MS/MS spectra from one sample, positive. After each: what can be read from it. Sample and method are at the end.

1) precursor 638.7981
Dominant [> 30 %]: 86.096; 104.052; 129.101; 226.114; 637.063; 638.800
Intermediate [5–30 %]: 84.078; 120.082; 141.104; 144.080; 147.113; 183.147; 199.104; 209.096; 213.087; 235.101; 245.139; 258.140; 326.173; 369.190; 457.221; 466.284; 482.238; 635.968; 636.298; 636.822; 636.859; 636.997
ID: Low-mass fragments fit 144.080 C10H10N+, 86.096 C5H12N+. Commonly read as 86.096 (leucine or isoleucine immonium), though other structures fit. RT = 4.2 min

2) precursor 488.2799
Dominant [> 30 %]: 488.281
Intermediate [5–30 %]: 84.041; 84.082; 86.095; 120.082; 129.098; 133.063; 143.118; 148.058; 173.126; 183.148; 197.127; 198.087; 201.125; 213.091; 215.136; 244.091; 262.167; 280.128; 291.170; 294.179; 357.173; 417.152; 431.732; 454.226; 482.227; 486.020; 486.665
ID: Low-mass fragments fit 143.118 C7H15N2O+, 86.095 C5H12N+. Commonly read as 86.095 (leucine or isoleucine immonium), though other structures fit. RT = 4.3 min

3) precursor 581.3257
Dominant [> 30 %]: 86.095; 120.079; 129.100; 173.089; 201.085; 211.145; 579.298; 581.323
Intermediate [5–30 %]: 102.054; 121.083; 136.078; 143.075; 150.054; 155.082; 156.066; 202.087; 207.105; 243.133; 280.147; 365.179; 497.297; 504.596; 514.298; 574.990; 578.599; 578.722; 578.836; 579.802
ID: Low-mass fragments fit 102.054 C4H8NO2+, 86.095 C5H12N+. Commonly read as 86.095 (leucine or isoleucine immonium), though other structures fit. RT = 4.5 min

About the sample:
Organism or sample type: Mus musculus
Mass spectrometer: maXis
Health: autism spectrum disorder model
Project: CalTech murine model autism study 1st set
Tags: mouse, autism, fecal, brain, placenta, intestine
